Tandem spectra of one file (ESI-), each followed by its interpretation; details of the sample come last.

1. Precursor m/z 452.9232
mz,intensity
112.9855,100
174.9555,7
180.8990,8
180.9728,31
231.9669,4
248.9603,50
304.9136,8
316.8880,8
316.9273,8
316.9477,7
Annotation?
Reads as inorganic or metal-containing ion. Energy setting: 20.

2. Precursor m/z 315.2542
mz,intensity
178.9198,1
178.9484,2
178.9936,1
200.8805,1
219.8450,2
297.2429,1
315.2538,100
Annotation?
Ion C18H35O4-, likely [M-H]- of C18H36O4; structure open. Energy setting: 20.

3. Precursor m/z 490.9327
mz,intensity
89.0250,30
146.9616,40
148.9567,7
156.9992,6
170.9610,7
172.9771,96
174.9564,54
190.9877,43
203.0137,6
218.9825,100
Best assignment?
Reads as inorganic or metal-containing ion. Energy setting: 50.

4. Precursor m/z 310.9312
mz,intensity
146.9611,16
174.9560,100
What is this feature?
Reads as inorganic or metal-containing ion. Energy setting: 25.

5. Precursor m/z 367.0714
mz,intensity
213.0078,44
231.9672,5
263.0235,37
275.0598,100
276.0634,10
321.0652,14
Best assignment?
Tentative formulas, best first: C14H15N4O6S- 0.65. Under C14H15N4O6S-: peaks explained: 321.0652 C13H13N4O4S-, 263.0235 C10H7N4O3S-, 213.0078 C6H5N4O3S-. Losses from the precursor: CH2O2 to 321.0652. Energy setting: 25.

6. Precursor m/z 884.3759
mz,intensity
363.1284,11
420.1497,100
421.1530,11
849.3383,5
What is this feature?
Ion C38H55N9NaO14-, likely [M+Na-2H]- of C38H57N9O14; structure open. This ion alone may not settle the call. Energy setting: 30.

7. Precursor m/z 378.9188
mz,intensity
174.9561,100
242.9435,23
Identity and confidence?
Reads as inorganic or metal-containing ion. Energy setting: 20.

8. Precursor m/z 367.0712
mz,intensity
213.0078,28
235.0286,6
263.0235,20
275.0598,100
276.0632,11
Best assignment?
Tentative formulas, best first: C14H15N4O6S- 0.24. Energy setting: 30.

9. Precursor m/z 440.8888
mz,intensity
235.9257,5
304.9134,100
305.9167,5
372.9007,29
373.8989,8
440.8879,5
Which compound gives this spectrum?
Reads as inorganic or metal-containing ion. Energy setting: 10.

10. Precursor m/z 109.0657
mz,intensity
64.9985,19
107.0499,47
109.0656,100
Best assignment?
Ion C7H9O-, likely [M-H]- of C7H10O; structure open. Energy setting: 20.

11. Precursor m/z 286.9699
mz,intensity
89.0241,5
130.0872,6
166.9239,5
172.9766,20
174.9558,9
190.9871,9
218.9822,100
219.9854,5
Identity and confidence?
Reads as inorganic or metal-containing ion. Energy setting: 20.

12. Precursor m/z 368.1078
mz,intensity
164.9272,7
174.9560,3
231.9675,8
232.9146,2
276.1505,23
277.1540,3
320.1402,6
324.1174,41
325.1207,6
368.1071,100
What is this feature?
Tentative formulas, best first: C16H19FN3O4S- 0.80; C19H18N3O3S- 0.18. If right, neutral C16H20FN3O4S, [M-H]-. Under C16H19FN3O4S-: main product ions: 324.1174 C15H19FN3O2S-, 320.1402 C16H19FN3O3-, 276.1505 C15H19FN3O-. Losses from the precursor: CO2 to 324.1174. Energy setting: 20.

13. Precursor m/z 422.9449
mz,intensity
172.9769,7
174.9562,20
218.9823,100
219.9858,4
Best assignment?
Reads as inorganic or metal-containing ion. Energy setting: 30.

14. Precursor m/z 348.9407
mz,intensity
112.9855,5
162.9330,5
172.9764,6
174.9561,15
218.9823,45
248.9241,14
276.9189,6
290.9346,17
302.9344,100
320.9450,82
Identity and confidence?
Reads as inorganic or metal-containing ion. Energy setting: 20.

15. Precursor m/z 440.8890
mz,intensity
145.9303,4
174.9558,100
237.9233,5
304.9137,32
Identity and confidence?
Reads as inorganic or metal-containing ion. A better scan would help confirm this. Energy setting: 30.

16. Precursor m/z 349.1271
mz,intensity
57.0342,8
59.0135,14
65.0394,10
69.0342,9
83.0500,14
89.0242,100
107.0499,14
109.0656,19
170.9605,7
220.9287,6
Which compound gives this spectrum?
Small ions: 109.0656 C7H9O-, 107.0499 C7H7O-, 89.0242 C3H5O3-, 83.0500 C5H7O-, 69.0342 C4H5O-, 65.0394 C5H5-, 59.0135 C2H3O2-, 57.0342 C3H5O-. Commonly read as 89.0242 (lactate), though other structures fit. Energy setting: 50.

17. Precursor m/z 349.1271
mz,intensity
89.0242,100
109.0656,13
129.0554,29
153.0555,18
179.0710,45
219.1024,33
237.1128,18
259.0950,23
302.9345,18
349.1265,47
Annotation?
Small ions: 153.0555 C8H9O3-, 129.0554 C6H9O3-, 109.0656 C7H9O-, 89.0242 C3H5O3-. Commonly read as 89.0242 (lactate), though other structures fit. Energy setting: 20.

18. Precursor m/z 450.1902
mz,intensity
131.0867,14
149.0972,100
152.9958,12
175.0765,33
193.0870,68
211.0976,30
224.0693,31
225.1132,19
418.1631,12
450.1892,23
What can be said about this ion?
Losses from the precursor: CH4O to 418.1631. Small ions: 149.0972 C10H13O-, 131.0867 C10H11-. Energy setting: 25.

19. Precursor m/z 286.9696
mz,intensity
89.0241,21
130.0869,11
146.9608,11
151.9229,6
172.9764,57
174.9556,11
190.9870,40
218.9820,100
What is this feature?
Reads as inorganic or metal-containing ion. Energy setting: 25.

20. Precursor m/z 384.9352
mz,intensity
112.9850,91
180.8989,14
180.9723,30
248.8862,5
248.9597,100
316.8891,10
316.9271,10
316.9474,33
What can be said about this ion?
Probably not a sample metabolite as such: salt cluster ion, C6O6F9Na2-. Energy setting: 10.

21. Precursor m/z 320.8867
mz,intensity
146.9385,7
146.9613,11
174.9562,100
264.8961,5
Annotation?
Reads as inorganic or metal-containing ion. Energy setting: 20.

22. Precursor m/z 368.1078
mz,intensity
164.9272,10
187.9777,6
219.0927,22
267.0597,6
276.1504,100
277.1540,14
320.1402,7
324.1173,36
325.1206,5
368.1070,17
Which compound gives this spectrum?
Tentative formulas, best first: C16H19FN3O4S- 0.62; C19H18N3O3S- 0.38. If right, neutral C16H20FN3O4S, [M-H]-. Under C16H19FN3O4S-: assigned ions: 324.1173 C15H19FN3O2S-, 320.1402 C16H19FN3O3-, 276.1504 C15H19FN3O-, 187.9777 C4H2N3O4S-. Losses from the precursor: CO2 to 324.1173. Energy setting: 30.

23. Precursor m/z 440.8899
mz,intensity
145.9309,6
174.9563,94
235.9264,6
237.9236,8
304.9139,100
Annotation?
Reads as inorganic or metal-containing ion. A better scan would help confirm this. Energy setting: 25.

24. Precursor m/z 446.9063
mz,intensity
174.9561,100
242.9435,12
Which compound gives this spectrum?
Reads as inorganic or metal-containing ion. A better scan would help confirm this. Energy setting: 30.

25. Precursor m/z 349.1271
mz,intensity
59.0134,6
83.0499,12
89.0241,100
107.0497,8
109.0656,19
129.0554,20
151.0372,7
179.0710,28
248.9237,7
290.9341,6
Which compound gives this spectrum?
Small ions: 129.0554 C6H9O3-, 109.0656 C7H9O-, 89.0241 C3H5O3-, 83.0499 C5H7O-, 59.0134 C2H3O2-. Commonly read as 89.0241 (lactate), though other structures fit. Energy setting: 30.

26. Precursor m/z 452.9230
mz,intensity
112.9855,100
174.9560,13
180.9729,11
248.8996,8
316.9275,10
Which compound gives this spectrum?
Reads as inorganic or metal-containing ion. Energy setting: 30.

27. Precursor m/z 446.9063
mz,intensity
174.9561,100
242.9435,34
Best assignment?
Reads as inorganic or metal-containing ion. Energy setting: 25.

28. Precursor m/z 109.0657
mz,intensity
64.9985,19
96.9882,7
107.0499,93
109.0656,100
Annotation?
Ion C7H9O-, likely [M-H]- of C7H10O; structure open. Energy setting: 25.

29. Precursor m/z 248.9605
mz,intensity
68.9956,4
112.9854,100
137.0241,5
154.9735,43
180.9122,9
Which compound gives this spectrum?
Reads as inorganic or metal-containing ion. Energy setting: 20.

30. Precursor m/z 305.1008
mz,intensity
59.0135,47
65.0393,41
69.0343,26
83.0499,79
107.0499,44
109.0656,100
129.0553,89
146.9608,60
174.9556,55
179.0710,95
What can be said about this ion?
Small ions: 129.0553 C6H9O3-, 109.0656 C7H9O-, 107.0499 C7H7O-, 83.0499 C5H7O-, 69.0343 C4H5O-, 65.0393 C5H5-, 59.0135 C2H3O2-. Energy setting: 30.

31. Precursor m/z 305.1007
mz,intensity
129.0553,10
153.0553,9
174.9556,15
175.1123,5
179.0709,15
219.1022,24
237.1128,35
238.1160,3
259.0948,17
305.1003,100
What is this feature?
Losses from the precursor: CH2O2 to 259.0948. Small ions: 153.0553 C8H9O3-, 129.0553 C6H9O3-. Energy setting: 10.

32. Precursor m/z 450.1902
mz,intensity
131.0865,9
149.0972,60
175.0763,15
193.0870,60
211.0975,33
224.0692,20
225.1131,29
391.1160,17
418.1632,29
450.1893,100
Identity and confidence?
Losses from the precursor: CH4O to 418.1632, C3H9N to 391.1160. Small ions: 149.0972 C10H13O-, 131.0865 C10H11-. Energy setting: 20.

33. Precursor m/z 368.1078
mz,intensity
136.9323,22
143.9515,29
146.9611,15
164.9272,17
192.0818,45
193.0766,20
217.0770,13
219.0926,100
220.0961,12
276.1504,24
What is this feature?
Tentative formulas, best first: C16H19FN3O4S- 0.98. If right, neutral C16H20FN3O4S, [M-H]-. Under C16H19FN3O4S-: fragment formulas: 276.1504 C15H19FN3O-, 193.0766 C13H9N2-. Energy setting: 50.

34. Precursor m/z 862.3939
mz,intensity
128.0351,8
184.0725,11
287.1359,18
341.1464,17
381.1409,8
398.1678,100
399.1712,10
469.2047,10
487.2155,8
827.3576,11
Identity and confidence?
Ion C38H56N9O14-, likely [M-H]- of C38H57N9O14; structure open. Energy setting: 30.
Annotated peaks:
827.3576 = C38H51N8O13- (loss of H2O + NH3)
184.0725 = C7H10N3O3-
128.0351 = C5H6NO3-

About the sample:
Species named by the depositors: Homo sapiens
Title: Recurrent unidentified spectra of human plasma (consensus spectra)
